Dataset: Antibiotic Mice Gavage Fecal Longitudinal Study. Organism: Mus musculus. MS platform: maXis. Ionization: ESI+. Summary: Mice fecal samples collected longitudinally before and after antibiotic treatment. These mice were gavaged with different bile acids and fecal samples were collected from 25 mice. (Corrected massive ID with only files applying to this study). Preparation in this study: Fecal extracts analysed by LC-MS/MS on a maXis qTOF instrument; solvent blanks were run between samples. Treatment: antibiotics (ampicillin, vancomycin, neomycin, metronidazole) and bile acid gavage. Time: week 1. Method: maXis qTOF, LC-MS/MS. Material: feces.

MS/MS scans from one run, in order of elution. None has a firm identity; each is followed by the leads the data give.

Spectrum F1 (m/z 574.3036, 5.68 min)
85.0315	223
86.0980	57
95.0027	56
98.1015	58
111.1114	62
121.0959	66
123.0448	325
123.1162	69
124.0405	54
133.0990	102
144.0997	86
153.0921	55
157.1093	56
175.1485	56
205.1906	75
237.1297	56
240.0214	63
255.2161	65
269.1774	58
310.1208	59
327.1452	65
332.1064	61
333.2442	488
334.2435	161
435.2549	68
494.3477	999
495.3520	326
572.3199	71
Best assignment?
C28H48NO9S+; most likely C28H47NO9S as [M+H]+. No structure assigned. A better scan would help confirm this. Confidence 0.86.
Annotated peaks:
- 123.0448: C7H7O2+
- 123.1162: C9H15+
- 175.1485: C13H19+
- 237.1297: C14H21OS+
- 310.1208: C22H16NO+
- 327.1452: C13H27O7S+
- 333.2442: C18H37O3S+
- 435.2549: C25H39O4S+
- 494.3477: C28H48NO6+ (loss of SO3)
Chance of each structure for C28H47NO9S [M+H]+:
- C[N+](C)(C)CC(CC(=O)[O-])OC(=O)CCCCCCCCCCCCCCc1cc(O)cc(OS(=O)(=O)O)c1 (in silico) 0.17
- other 0.83

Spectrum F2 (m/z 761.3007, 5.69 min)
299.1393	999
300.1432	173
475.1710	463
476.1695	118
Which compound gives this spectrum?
[M+H]+ of C39H44N4O12; a weak lead is Bilirubin glucuronide, C=CC1=C(C)C(=Cc2[nH]c(Cc3[nH]c(C=C4NC(=O)C(C)=C4C=C)c(C)c3CCC(=O)O)c(CCC(=O)OC3OC(C(=O)O)C(O)C(O)C3O)c2C)NC1=O or something close to it. Confidence 0.53.
Annotated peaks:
- 299.1393: C17H19N2O3+
- 475.1710: C23H27N2O9+
- 476.1695: C27H26NO7+
Chance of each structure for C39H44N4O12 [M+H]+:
- Bilirubin glucuronide, C=CC1=C(C)C(=Cc2[nH]c(Cc3[nH]c(C=C4NC(=O)C(C)=C4C=C)c(C)c3CCC(=O)O)c(CCC(=O)OC3OC(C(=O)O)C(O)C(O)C3O)c2C)NC1=O 0.23
- mono(glucosyluronic acid)bilirubin, C=CC1=C(C)C(=Cc2[nH]c(Cc3[nH]c(C=C4NC(=O)C(C)=C4C=C)c(C)c3CCC(=O)OC3OC(C(=O)O)C(O)C(O)C3O)c(CCC(=O)O)c2C)NC1=O 0.21
- C=CC1=C(C)C(=Cc2[nH]c(Cc3[nH]c(C=C4NC(=O)C(C)=C4C=C)c(C)c3CCC(=O)O)c(CCC(=O)OC3C(O)C(O)OC(C(=O)O)C3O)c2C)NC1=O 0.03
- C=CC1=C(C)C(=Cc2[nH]c(Cc3[nH]c(C=C4NC(=O)C(C)=C4C=C)c(C)c3CCC(=O)O)c(CCC(=O)OC3C(O)OC(C(=O)O)C(O)C3O)c2C)NC1=O 0.03
- other 0.50

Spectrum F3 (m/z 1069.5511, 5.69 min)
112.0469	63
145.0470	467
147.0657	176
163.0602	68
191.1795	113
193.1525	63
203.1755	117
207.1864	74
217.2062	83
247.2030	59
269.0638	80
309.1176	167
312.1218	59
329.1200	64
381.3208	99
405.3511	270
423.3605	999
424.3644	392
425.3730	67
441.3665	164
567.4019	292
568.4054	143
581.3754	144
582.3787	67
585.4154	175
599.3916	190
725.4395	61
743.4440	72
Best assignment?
[M+H]+ of C54H84O21; probably Soyasaponin bg, CC1=C(O)C(=O)CC(OC2CC(C)(C)CC3C4=CCC5C6(C)CCC(OC7OC(C(=O)O)C(O)C(O)C7OC7OC(CO)C(O)C(O)C7OC7OC(C)C(O)C(O)C7O)C(C)(CO)C6CCC5(C)C4(C)CCC23C)O1 or a near isomer. A better scan would help confirm this. Confidence 0.76.
Annotated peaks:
- 147.0657: C6H11O4+
- 163.0602: C6H11O5+
- 191.1795: C14H23+
- 269.0638: C12H13O7+
- 309.1176: C12H21O9+
- 405.3511: C30H45+
- 423.3605: C30H47O+
- 599.3916: C36H55O7+
- 743.4440: C35H67O16+
Chance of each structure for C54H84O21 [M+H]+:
- Soyasaponin bg, CC1=C(O)C(=O)CC(OC2CC(C)(C)CC3C4=CCC5C6(C)CCC(OC7OC(C(=O)O)C(O)C(O)C7OC7OC(CO)C(O)C(O)C7OC7OC(C)C(O)C(O)C7O)C(C)(CO)C6CCC5(C)C4(C)CCC23C)O1 0.76
- other 0.24

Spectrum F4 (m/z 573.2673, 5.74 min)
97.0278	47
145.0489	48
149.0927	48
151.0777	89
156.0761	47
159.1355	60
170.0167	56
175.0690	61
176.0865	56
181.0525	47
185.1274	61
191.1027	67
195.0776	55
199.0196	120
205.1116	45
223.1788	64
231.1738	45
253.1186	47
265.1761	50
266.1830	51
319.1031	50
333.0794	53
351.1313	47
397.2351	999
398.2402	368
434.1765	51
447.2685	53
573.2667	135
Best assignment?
Best ion formula, uncertain: C29H42NaO10+. Confidence 0.52.
Annotated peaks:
- 97.0278: C5H5O2+
- 145.0489: C6H9O4+
- 149.0927: C8H14NaO+
- 195.0776: C12H12NaO+
- 231.1738: C16H23O+
- 253.1186: C15H18NaO2+
- 265.1761: C14H26NaO3+
- 319.1031: C13H19O9+
- 397.2351: C23H34NaO4+
- 573.2667: C29H42NaO10+ precursor

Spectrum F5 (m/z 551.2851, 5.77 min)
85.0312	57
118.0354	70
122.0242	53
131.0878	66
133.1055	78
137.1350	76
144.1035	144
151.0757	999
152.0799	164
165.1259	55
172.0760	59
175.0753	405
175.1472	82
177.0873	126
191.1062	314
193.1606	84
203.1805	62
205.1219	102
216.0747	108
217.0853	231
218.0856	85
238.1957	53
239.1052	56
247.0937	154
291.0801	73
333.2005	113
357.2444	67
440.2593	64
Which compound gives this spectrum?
Best ion formula, uncertain: C29H43O10+. Another ion of the same compound would help confirm this. Confidence 0.82.
Annotated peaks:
- 151.0757: C9H11O2+
- 175.0753: C11H11O2+
- 175.1472: C13H19+
- 191.1062: C12H15O2+
- 205.1219: C13H17O2+
- 217.0853: C13H13O3+
- 239.1052: C16H15O2+

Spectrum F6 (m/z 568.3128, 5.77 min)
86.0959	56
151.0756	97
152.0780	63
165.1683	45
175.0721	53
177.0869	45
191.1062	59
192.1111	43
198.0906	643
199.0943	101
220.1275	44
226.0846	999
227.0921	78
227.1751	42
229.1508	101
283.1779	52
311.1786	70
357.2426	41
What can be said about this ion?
Best ion formula, uncertain: C29H46NO10+. A better scan would help confirm this.

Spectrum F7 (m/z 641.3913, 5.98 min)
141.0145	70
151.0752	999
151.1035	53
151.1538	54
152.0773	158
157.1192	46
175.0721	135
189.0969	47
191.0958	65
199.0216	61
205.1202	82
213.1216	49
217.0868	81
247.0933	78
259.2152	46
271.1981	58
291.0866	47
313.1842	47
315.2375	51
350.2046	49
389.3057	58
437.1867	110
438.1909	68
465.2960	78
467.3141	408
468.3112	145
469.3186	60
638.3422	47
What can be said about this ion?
C34H57O11+; most likely C34H56O11 as [M+H]+. No structure assigned. A better scan would help confirm this. Confidence 0.73.
Annotated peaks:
- 151.0752: C9H11O2+
- 291.0866: C15H15O6+
- 313.1842: C13H29O8+
- 389.3057: C25H41O3+

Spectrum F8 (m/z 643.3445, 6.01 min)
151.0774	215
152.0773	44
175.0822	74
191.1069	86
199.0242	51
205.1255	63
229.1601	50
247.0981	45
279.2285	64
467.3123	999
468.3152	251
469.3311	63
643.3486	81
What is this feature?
C34H52NaO10+; most likely C34H52O10 as [M+Na]+. No structure assigned. Confidence 0.81.
Annotated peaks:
- 191.1069: C12H15O2+
- 199.0242: C8H7O6+
- 279.2285: C16H32NaO2+
- 467.3123: C28H44NaO4+
- 469.3311: C30H45O4+
- 643.3486: C34H52NaO10+ precursor

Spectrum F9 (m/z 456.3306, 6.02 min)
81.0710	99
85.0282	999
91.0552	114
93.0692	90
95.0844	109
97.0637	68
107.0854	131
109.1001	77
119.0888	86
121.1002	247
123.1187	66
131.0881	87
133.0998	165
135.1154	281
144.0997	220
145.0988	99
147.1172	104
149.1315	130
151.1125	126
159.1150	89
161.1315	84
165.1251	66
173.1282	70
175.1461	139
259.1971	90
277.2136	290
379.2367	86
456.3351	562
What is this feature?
Fragments with one fitting formula: 173.1282 C8H17N2O2+, 161.1315 C12H17+, 149.1315 C11H17+, 147.1172 C11H15+, 121.1002 C9H13+, 107.0854 C8H11+, 93.0692 C7H9+, 85.0282 C4H5O2+. No formula scored well. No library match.

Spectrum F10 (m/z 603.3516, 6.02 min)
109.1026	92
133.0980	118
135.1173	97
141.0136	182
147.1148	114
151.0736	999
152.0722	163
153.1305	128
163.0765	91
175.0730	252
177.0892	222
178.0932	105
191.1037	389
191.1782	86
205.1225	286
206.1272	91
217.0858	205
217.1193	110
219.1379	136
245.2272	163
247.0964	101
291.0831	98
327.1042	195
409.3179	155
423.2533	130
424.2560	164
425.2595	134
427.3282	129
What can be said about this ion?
Best ion formula, uncertain: C34H51O9+. A better scan would help confirm this. Some main peaks are unassigned, so the spectrum may be mixed.

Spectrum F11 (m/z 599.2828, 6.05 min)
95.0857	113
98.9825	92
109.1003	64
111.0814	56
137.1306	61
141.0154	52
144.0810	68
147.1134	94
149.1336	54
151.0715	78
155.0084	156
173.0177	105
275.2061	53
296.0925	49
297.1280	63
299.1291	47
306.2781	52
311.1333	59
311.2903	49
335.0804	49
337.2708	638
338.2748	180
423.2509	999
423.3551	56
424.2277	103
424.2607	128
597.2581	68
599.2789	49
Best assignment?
Best ion formula, uncertain: C31H44NaO10+. A better scan would help confirm this. Confidence 0.85.
Annotated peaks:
- 95.0857: C7H11+
- 109.1003: C8H13+
- 141.0154: C4H6NaO4+
- 297.1280: C22H17O+
- 311.1333: C12H23O9+
- 337.2708: C19H38NaO3+
- 423.2509: C25H36NaO4+
- 424.2607: C27H36O4+•
- 599.2789: C31H44NaO10+ precursor

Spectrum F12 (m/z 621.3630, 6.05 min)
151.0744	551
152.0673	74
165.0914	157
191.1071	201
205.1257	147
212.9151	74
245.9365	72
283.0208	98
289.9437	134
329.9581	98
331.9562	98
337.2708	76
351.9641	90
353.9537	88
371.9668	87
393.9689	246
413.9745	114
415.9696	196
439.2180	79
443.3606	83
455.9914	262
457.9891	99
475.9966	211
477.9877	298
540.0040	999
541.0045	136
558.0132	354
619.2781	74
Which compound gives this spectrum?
Best ion formula, uncertain: C34H53O10+. Some main peaks are unassigned, so the spectrum may be mixed.

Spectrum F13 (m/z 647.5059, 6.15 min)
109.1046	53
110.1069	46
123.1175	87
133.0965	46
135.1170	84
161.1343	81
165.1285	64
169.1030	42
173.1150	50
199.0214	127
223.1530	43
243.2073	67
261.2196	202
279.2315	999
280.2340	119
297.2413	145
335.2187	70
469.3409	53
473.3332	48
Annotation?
Best ion formula, uncertain: C36H71O9+. A better scan would help confirm this. Confidence 0.78.
Annotated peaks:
- 123.1175: C9H15+
- 135.1170: C10H15+
- 223.1530: C10H23O5+
- 261.2196: C18H29O+
- 279.2315: C18H31O2+
- 297.2413: C18H33O3+
Chance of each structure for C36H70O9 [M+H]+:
- O=C(O)CCCCCCCC(O)C(O)CCCCCCCCOC(=O)CCCCCCCC(O)C(O)CCCCCCCCO 0.11
- other 0.89

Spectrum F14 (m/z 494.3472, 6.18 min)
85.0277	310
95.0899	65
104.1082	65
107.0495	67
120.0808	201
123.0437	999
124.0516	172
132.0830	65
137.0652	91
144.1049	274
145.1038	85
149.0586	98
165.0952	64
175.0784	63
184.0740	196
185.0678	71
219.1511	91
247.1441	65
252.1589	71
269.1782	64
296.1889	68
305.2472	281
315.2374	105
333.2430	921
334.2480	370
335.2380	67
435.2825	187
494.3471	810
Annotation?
C28H48NO6+; most likely C28H47NO6 as [M+H]+. No structure assigned. Confidence 0.71.
Annotated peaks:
- 85.0277: C4H5O2+
- 107.0495: C7H7O+
- 120.0808: C8H10N+
- 123.0437: C7H7O2+
- 124.0516: C7H8O2+•
- 149.0586: C9H9O2+
- 252.1589: C14H22NO3+
- 305.2472: C20H33O2+
- 333.2430: C21H33O3+
- 494.3471: C28H48NO6+ precursor
Chance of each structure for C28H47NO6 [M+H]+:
- C[N+](C)(C)CC(CC(=O)[O-])OC(=O)CCCCCCCCCCCCCCc1cc(O)cc(O)c1 (in silico) 0.10
- CCCCCCCCCCCCC(Cc1cc(O)cc(O)c1)C(=O)OC(CC(=O)[O-])C[N+](C)(C)C (in silico) 0.05
- CC(CCCCCCCCCCCCc1cc(O)cc(O)c1)C(=O)OC(CC(=O)[O-])C[N+](C)(C)C (in silico) 0.03
- other 0.82

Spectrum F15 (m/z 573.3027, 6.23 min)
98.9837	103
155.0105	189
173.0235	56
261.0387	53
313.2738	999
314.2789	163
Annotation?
Probably LPI 16:0, C25H49O12P, as [M+H]+. Confidence 0.89.
Annotated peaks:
- 98.9837: H4O4P+
- 155.0105: C3H8O5P+
- 261.0387: C13H9O6+
- 313.2738: C19H37O3+

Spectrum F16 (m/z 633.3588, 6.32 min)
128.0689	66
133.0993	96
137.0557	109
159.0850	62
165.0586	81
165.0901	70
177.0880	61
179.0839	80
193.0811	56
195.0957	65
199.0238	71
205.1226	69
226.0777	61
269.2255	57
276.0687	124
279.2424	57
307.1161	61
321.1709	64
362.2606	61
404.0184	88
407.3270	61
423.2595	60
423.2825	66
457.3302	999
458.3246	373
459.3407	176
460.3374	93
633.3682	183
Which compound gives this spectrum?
Best ion formula, uncertain: C33H54NaO10+. A better scan would help confirm this. Confidence 0.86.
Annotated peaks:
- 165.0901: C10H13O2+
- 177.0880: C9H14NaO2+
- 199.0238: C8H7O6+
- 205.1226: C13H17O2+
- 269.2255: C20H29+
- 407.3270: C27H44NaO+
- 423.2595: C20H39O9+

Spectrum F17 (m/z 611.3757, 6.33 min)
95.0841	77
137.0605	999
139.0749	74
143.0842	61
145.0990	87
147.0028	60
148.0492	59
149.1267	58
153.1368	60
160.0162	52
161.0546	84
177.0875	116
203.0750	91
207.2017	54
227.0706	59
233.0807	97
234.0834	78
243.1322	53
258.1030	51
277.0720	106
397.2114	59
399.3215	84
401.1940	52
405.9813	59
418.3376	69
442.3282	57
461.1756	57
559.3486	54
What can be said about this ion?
Composition C33H55O10+; not identified further. A better scan would help confirm this.

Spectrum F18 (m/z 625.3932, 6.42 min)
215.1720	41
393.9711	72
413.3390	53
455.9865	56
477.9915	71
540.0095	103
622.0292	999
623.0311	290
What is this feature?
Best ion formula, uncertain: C34H57O10+. A better scan would help confirm this. Some main peaks are unassigned, so the spectrum may be mixed.

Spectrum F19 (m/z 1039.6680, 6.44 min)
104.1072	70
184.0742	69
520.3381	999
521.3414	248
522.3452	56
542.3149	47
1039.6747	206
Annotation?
Composition C52H101N2O14P2+; not identified further. Another ion of the same compound would help confirm this. Some main peaks are unassigned, so the spectrum may be mixed.
